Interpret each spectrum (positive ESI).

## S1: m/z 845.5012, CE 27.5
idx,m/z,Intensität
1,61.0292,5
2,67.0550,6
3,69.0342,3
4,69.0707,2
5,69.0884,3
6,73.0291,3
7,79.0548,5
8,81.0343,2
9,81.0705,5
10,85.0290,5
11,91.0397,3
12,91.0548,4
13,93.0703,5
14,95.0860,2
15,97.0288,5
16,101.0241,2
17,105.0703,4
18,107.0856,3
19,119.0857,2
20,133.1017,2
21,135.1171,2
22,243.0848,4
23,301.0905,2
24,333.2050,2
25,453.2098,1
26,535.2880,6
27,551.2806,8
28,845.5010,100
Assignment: By mass alone: 135.1171 C10H15+, 133.1017 C10H13+, 119.0857 C9H11+, 107.0856 C8H11+, 105.0703 C8H9+, 97.0288 C5H5O2+, 95.0860 C7H11+, 93.0703 C7H9+, 91.0548 C7H7+, 91.0397 C3H7O3+, 85.0290 C4H5O2+, 81.0705 C6H9+, 79.0548 C6H7+, 73.0291 C3H5O2+, 69.0342 C4H5O+. No formula scored well. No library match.

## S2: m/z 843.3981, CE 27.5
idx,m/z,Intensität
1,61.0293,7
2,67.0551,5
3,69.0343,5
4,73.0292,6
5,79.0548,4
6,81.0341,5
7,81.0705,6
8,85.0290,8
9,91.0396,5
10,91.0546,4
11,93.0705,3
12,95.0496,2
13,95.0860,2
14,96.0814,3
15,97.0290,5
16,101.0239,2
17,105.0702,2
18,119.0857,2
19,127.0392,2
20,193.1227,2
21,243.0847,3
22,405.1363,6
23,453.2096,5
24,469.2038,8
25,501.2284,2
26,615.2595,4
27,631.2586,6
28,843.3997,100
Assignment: By mass alone: 127.0392 C6H7O3+, 119.0857 C9H11+, 105.0702 C8H9+, 101.0239 C4H5O3+, 97.0290 C5H5O2+, 96.0814 C6H10N+, 95.0860 C7H11+, 95.0496 C6H7O+, 93.0705 C7H9+, 91.0546 C7H7+, 91.0396 C3H7O3+, 85.0290 C4H5O2+, 81.0705 C6H9+, 81.0341 C5H5O+, 79.0548 C6H7+, 73.0292 C3H5O2+. No formula scored well. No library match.

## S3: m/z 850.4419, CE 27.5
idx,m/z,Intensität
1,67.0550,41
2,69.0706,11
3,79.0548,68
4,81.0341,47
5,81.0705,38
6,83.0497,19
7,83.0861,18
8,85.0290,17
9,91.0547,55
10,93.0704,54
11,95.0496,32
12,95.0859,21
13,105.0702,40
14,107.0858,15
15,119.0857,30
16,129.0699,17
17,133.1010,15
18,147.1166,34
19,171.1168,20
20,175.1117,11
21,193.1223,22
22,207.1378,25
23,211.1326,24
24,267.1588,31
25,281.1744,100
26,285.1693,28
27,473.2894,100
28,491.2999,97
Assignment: Ion C40H68NO18+, likely [M+NH4]+ of C40H64O18; structure open. Estimated probability 0.85.
Assigned peaks: m/z 67.0550 C5H7+ | m/z 69.0706 C5H9+ | m/z 79.0548 C6H7+ | m/z 81.0341 C5H5O+ | m/z 81.0705 C6H9+ | m/z 83.0497 C5H7O+ | m/z 83.0861 C6H11+ | m/z 85.0290 C4H5O2+ | m/z 91.0547 C7H7+ | m/z 93.0704 C7H9+ | m/z 95.0496 C6H7O+ | m/z 95.0859 C7H11+ | m/z 105.0702 C8H9+ | m/z 107.0858 C8H11+ | m/z 119.0857 C9H11+ | m/z 129.0699 C10H9+ | m/z 133.1010 C10H13+ | m/z 147.1166 C11H15+ | m/z 171.1168 C13H15+ | m/z 175.1117 C12H15O+ | m/z 193.1223 C12H17O2+ | m/z 207.1378 C13H19O2+ | m/z 211.1326 C12H19O3+ | m/z 267.1588 C15H23O4+ | m/z 281.1744 C16H25O4+ | m/z 285.1693 C15H25O5+ | m/z 473.2894 C28H41O6+ | m/z 491.2999 C28H43O7+

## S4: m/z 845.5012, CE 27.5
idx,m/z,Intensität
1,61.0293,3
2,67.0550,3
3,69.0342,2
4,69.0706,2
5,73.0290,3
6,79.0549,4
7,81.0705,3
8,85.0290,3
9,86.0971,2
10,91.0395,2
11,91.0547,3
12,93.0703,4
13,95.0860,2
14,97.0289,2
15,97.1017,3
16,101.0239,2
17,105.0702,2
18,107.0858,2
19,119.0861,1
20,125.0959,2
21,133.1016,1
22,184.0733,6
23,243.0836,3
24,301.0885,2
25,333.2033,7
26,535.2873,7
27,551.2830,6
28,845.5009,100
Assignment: By mass alone: 133.1016 C10H13+, 119.0861 C9H11+, 107.0858 C8H11+, 105.0702 C8H9+, 101.0239 C4H5O3+, 97.1017 C7H13+, 97.0289 C5H5O2+, 95.0860 C7H11+, 93.0703 C7H9+, 91.0547 C7H7+, 91.0395 C3H7O3+, 86.0971 C5H12N+, 85.0290 C4H5O2+, 81.0705 C6H9+, 79.0549 C6H7+, 73.0290 C3H5O2+, 69.0342 C4H5O+. No formula scored well. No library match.

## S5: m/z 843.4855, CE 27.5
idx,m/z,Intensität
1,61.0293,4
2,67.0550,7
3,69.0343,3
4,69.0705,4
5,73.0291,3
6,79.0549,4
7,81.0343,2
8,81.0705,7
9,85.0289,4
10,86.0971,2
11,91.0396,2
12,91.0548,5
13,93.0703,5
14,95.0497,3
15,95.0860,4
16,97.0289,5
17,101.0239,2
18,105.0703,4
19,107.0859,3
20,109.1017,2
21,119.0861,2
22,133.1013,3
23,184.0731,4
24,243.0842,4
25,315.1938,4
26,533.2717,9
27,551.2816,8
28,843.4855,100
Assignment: By mass alone: 133.1013 C10H13+, 119.0861 C9H11+, 109.1017 C8H13+, 107.0859 C8H11+, 105.0703 C8H9+, 101.0239 C4H5O3+, 97.0289 C5H5O2+, 95.0860 C7H11+, 95.0497 C6H7O+, 93.0703 C7H9+, 91.0548 C7H7+, 91.0396 C3H7O3+, 86.0971 C5H12N+, 85.0289 C4H5O2+, 81.0705 C6H9+, 79.0549 C6H7+, 73.0291 C3H5O2+, 69.0705 C5H9+. No formula scored well. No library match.

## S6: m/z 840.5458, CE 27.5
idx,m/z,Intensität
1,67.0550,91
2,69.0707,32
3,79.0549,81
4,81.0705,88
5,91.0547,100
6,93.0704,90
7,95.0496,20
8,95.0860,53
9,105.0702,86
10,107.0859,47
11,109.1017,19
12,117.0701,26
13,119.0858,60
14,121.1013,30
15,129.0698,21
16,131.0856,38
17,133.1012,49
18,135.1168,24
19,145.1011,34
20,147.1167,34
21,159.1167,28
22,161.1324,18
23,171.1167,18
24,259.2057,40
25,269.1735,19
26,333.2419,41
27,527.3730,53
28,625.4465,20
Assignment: By mass alone: 171.1167 C13H15+, 161.1324 C12H17+, 159.1167 C12H15+, 147.1167 C11H15+, 145.1011 C11H13+, 135.1168 C10H15+, 133.1012 C10H13+, 131.0856 C10H11+, 129.0698 C10H9+, 121.1013 C9H13+, 119.0858 C9H11+, 117.0701 C9H9+, 109.1017 C8H13+, 107.0859 C8H11+, 105.0702 C8H9+, 95.0860 C7H11+, 95.0496 C6H7O+, 93.0704 C7H9+, 91.0547 C7H7+, 81.0705 C6H9+, 79.0549 C6H7+. No formula scored well. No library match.

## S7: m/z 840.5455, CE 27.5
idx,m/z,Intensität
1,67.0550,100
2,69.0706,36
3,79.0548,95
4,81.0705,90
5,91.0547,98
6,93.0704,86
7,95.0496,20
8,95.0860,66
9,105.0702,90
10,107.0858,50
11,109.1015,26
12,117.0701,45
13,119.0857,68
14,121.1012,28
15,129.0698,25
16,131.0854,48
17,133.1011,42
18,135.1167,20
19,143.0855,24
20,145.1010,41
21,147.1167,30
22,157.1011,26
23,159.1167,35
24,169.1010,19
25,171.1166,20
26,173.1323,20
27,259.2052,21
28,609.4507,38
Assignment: By mass alone: 173.1323 C13H17+, 171.1166 C13H15+, 169.1010 C13H13+, 159.1167 C12H15+, 157.1011 C12H13+, 147.1167 C11H15+, 145.1010 C11H13+, 143.0855 C11H11+, 135.1167 C10H15+, 133.1011 C10H13+, 131.0854 C10H11+, 129.0698 C10H9+, 121.1012 C9H13+, 119.0857 C9H11+, 117.0701 C9H9+, 109.1015 C8H13+, 107.0858 C8H11+, 105.0702 C8H9+, 95.0860 C7H11+, 95.0496 C6H7O+, 93.0704 C7H9+, 91.0547 C7H7+, 81.0705 C6H9+, 79.0548 C6H7+, 69.0706 C5H9+, 67.0550 C5H7+. No formula scored well. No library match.

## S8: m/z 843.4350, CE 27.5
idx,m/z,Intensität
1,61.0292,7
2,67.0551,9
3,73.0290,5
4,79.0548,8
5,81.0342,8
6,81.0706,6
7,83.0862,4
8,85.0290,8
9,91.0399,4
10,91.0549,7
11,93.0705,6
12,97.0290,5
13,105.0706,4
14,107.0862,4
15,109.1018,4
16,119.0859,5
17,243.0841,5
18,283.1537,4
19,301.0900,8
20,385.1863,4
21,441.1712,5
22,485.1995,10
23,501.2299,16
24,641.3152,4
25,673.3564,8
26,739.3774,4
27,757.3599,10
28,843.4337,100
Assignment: By mass alone: 119.0859 C9H11+, 109.1018 C8H13+, 107.0862 C8H11+, 105.0706 C8H9+, 97.0290 C5H5O2+, 93.0705 C7H9+, 91.0549 C7H7+, 85.0290 C4H5O2+, 83.0862 C6H11+, 81.0706 C6H9+, 81.0342 C5H5O+, 79.0548 C6H7+, 73.0290 C3H5O2+. No formula scored well. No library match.

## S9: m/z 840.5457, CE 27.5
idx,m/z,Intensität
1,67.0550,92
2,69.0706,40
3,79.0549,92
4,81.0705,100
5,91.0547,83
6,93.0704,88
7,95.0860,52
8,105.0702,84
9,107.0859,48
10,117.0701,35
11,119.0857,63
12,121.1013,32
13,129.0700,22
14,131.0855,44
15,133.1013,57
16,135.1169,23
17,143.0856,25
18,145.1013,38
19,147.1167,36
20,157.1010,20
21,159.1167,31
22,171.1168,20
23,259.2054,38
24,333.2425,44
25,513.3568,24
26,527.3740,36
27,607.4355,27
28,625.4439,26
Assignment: By mass alone: 171.1168 C13H15+, 159.1167 C12H15+, 157.1010 C12H13+, 147.1167 C11H15+, 145.1013 C11H13+, 143.0856 C11H11+, 135.1169 C10H15+, 133.1013 C10H13+, 131.0855 C10H11+, 129.0700 C10H9+, 121.1013 C9H13+, 119.0857 C9H11+, 117.0701 C9H9+, 107.0859 C8H11+, 105.0702 C8H9+, 95.0860 C7H11+, 93.0704 C7H9+, 91.0547 C7H7+, 81.0705 C6H9+, 79.0549 C6H7+, 67.0550 C5H7+. No formula scored well. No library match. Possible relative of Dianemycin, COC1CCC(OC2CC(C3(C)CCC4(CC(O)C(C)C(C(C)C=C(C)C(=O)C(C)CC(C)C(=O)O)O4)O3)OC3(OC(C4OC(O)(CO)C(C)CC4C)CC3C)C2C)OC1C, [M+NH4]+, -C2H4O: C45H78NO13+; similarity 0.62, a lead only.

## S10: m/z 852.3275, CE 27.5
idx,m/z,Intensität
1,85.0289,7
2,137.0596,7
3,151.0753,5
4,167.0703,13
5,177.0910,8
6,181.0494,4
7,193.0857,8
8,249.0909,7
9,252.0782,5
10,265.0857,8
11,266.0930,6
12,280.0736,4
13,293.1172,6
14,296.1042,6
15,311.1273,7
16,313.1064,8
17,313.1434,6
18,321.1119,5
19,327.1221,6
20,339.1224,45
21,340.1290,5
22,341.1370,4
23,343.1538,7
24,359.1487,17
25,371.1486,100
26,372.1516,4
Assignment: Ion C40H54NO19+, likely [M+NH4]+ of C40H50O19; structure open. Estimated probability 0.81.
Assigned peaks: m/z 85.0289 C4H5O2+ | m/z 137.0596 C8H9O2+ | m/z 151.0753 C9H11O2+ | m/z 167.0703 C9H11O3+ | m/z 177.0910 C11H13O2+ | m/z 181.0494 C9H9O4+ | m/z 193.0857 C11H13O3+ | m/z 249.0909 C17H13O2+ | m/z 265.0857 C17H13O3+ | m/z 293.1172 C19H17O3+ | m/z 311.1273 C19H19O4+ | m/z 313.1064 C18H17O5+ | m/z 313.1434 C19H21O4+ | m/z 321.1119 C20H17O4+ | m/z 327.1221 C19H19O5+ | m/z 339.1224 C20H19O5+ | m/z 343.1538 C20H23O5+ | m/z 359.1487 C20H23O6+ | m/z 371.1486 C21H23O6+

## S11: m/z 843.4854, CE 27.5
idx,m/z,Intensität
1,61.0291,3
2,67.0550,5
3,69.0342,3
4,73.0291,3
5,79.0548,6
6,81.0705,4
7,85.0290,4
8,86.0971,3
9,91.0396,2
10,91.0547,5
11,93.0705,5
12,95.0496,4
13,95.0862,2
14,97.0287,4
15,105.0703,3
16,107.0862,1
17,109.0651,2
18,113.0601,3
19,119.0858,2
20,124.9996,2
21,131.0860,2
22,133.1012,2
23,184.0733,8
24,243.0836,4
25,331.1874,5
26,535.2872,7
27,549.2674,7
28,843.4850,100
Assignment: By mass alone: 133.1012 C10H13+, 131.0860 C10H11+, 119.0858 C9H11+, 113.0601 C6H9O2+, 109.0651 C7H9O+, 107.0862 C8H11+, 105.0703 C8H9+, 97.0287 C5H5O2+, 95.0862 C7H11+, 95.0496 C6H7O+, 93.0705 C7H9+, 91.0547 C7H7+, 91.0396 C3H7O3+, 86.0971 C5H12N+, 85.0290 C4H5O2+, 81.0705 C6H9+, 79.0548 C6H7+, 73.0291 C3H5O2+, 69.0342 C4H5O+, 67.0550 C5H7+, 61.0291 C2H5O2+. No formula scored well. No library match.

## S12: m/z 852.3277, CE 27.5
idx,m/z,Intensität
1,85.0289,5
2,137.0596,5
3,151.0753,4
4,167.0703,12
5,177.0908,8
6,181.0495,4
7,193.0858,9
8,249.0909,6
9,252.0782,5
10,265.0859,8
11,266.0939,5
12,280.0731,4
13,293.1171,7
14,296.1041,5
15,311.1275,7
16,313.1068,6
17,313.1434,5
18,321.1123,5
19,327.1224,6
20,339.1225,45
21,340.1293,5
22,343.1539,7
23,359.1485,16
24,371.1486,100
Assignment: Ion C40H54NO19+, likely [M+NH4]+ of C40H50O19; structure open. Estimated probability 0.81.
Assigned peaks: m/z 85.0289 C4H5O2+ | m/z 137.0596 C8H9O2+ | m/z 151.0753 C9H11O2+ | m/z 167.0703 C9H11O3+ | m/z 177.0908 C11H13O2+ | m/z 181.0495 C9H9O4+ | m/z 193.0858 C11H13O3+ | m/z 249.0909 C17H13O2+ | m/z 265.0859 C17H13O3+ | m/z 293.1171 C19H17O3+ | m/z 311.1275 C19H19O4+ | m/z 313.1068 C18H17O5+ | m/z 313.1434 C19H21O4+ | m/z 321.1123 C20H17O4+ | m/z 327.1224 C19H19O5+ | m/z 339.1225 C20H19O5+ | m/z 343.1539 C20H23O5+ | m/z 359.1485 C20H23O6+ | m/z 371.1486 C21H23O6+

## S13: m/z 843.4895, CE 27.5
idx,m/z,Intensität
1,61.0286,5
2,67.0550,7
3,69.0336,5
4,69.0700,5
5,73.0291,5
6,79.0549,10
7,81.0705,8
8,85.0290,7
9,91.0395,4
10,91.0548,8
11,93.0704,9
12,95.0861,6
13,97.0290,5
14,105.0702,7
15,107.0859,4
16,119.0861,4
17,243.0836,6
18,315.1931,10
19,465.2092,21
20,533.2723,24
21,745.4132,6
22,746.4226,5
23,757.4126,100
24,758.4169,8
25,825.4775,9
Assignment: By mass alone: 105.0702 C8H9+, 97.0290 C5H5O2+, 95.0861 C7H11+, 93.0704 C7H9+, 91.0548 C7H7+, 85.0290 C4H5O2+, 81.0705 C6H9+, 79.0549 C6H7+, 61.0286 C2H5O2+. No formula scored well. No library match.

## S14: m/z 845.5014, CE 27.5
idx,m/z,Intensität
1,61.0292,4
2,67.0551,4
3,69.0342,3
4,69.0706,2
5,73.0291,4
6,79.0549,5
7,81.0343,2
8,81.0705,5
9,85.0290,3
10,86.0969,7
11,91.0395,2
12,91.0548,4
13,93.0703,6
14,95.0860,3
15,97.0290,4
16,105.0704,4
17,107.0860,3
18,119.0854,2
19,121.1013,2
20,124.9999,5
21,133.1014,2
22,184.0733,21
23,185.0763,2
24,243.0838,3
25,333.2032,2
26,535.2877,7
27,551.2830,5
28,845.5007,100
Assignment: By mass alone: 133.1014 C10H13+, 121.1013 C9H13+, 119.0854 C9H11+, 107.0860 C8H11+, 105.0704 C8H9+, 97.0290 C5H5O2+, 95.0860 C7H11+, 93.0703 C7H9+, 91.0548 C7H7+, 91.0395 C3H7O3+, 86.0969 C5H12N+, 85.0290 C4H5O2+, 81.0705 C6H9+, 79.0549 C6H7+, 73.0291 C3H5O2+, 69.0706 C5H9+, 69.0342 C4H5O+. No formula scored well. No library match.

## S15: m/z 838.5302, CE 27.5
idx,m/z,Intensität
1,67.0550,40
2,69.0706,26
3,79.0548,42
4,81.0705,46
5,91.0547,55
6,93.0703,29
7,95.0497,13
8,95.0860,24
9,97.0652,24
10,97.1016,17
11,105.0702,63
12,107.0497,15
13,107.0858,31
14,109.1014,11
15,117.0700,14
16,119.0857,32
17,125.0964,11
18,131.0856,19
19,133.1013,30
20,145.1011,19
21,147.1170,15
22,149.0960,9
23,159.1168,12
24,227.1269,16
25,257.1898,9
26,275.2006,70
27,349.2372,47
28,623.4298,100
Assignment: Ion formula probably C45H76NO13+. Estimated probability 0.51.
Assigned peaks: m/z 67.0550 C5H7+ | m/z 69.0706 C5H9+ | m/z 79.0548 C6H7+ | m/z 81.0705 C6H9+ | m/z 91.0547 C7H7+ | m/z 93.0703 C7H9+ | m/z 95.0497 C6H7O+ | m/z 95.0860 C7H11+ | m/z 97.0652 C6H9O+ | m/z 97.1016 C7H13+ | m/z 105.0702 C8H9+ | m/z 107.0497 C7H7O+ | m/z 107.0858 C8H11+ | m/z 109.1014 C8H13+ | m/z 117.0700 C9H9+ | m/z 119.0857 C9H11+ | m/z 125.0964 C8H13O+ | m/z 131.0856 C10H11+ | m/z 133.1013 C10H13+ | m/z 145.1011 C11H13+ | m/z 147.1170 C11H15+ | m/z 149.0960 C10H13O+ | m/z 159.1168 C12H15+ | m/z 257.1898 C18H25O+ | m/z 275.2006 C18H27O2+ | m/z 349.2372 C21H33O4+

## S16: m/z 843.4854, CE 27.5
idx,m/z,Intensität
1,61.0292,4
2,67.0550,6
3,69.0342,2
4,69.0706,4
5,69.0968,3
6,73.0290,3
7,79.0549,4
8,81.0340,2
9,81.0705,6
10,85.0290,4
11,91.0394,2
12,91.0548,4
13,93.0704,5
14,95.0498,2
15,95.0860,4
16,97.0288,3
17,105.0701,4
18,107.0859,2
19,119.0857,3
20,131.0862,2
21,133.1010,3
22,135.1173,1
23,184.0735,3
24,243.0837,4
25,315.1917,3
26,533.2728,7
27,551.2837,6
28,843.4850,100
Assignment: By mass alone: 135.1173 C10H15+, 133.1010 C10H13+, 131.0862 C10H11+, 119.0857 C9H11+, 107.0859 C8H11+, 105.0701 C8H9+, 97.0288 C5H5O2+, 95.0860 C7H11+, 95.0498 C6H7O+, 93.0704 C7H9+, 91.0548 C7H7+, 91.0394 C3H7O3+, 85.0290 C4H5O2+, 81.0705 C6H9+, 81.0340 C5H5O+, 79.0549 C6H7+, 73.0290 C3H5O2+, 69.0706 C5H9+, 69.0342 C4H5O+. No formula scored well. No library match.

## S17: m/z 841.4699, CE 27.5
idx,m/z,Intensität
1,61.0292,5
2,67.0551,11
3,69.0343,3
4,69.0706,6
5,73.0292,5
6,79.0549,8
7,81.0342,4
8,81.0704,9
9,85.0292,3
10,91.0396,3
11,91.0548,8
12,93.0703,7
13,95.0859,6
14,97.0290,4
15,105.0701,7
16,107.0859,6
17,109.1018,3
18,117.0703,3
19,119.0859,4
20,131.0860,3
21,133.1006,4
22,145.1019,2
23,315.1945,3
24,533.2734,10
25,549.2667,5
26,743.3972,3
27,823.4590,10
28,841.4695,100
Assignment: Precursor loses H2O to 823.4590. By mass alone: 145.1019 C11H13+, 131.0860 C10H11+, 119.0859 C9H11+, 117.0703 C9H9+, 109.1018 C8H13+, 107.0859 C8H11+, 105.0701 C8H9+, 97.0290 C5H5O2+, 95.0859 C7H11+, 93.0703 C7H9+, 91.0548 C7H7+, 91.0396 C3H7O3+, 81.0704 C6H9+, 81.0342 C5H5O+, 79.0549 C6H7+, 73.0292 C3H5O2+, 69.0706 C5H9+. No formula scored well. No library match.

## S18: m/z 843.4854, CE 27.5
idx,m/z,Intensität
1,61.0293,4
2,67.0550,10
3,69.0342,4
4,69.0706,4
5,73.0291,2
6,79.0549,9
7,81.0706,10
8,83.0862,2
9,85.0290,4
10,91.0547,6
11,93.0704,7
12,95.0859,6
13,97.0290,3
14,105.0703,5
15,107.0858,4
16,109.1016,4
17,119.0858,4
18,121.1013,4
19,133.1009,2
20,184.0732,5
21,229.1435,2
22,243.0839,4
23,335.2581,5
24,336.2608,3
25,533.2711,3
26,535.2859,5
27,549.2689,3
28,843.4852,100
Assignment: By mass alone: 133.1009 C10H13+, 121.1013 C9H13+, 119.0858 C9H11+, 109.1016 C8H13+, 107.0858 C8H11+, 105.0703 C8H9+, 97.0290 C5H5O2+, 95.0859 C7H11+, 93.0704 C7H9+, 91.0547 C7H7+, 85.0290 C4H5O2+, 83.0862 C6H11+, 81.0706 C6H9+, 79.0549 C6H7+, 73.0291 C3H5O2+, 69.0706 C5H9+, 69.0342 C4H5O+. No formula scored well. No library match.

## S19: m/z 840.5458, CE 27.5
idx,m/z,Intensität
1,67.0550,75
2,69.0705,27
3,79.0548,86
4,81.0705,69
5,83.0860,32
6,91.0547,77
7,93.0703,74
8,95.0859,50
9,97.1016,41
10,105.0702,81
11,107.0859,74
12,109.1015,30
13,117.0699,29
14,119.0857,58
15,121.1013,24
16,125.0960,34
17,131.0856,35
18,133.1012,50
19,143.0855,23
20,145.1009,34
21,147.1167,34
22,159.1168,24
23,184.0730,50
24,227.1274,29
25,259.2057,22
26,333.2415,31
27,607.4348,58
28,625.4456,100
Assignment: By mass alone: 159.1168 C12H15+, 147.1167 C11H15+, 145.1009 C11H13+, 143.0855 C11H11+, 133.1012 C10H13+, 131.0856 C10H11+, 125.0960 C8H13O+, 121.1013 C9H13+, 119.0857 C9H11+, 117.0699 C9H9+, 109.1015 C8H13+, 107.0859 C8H11+, 105.0702 C8H9+, 97.1016 C7H13+, 95.0859 C7H11+, 93.0703 C7H9+, 91.0547 C7H7+, 83.0860 C6H11+, 81.0705 C6H9+, 79.0548 C6H7+, 69.0705 C5H9+, 67.0550 C5H7+. No formula scored well. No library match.

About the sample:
Species named by the depositors: Stachyurus yunnanensis
Acquired on: Q Exactive
Data set: Reference metabolome of Stachyurus yunnanensis, several tissues, redundant spectra removed
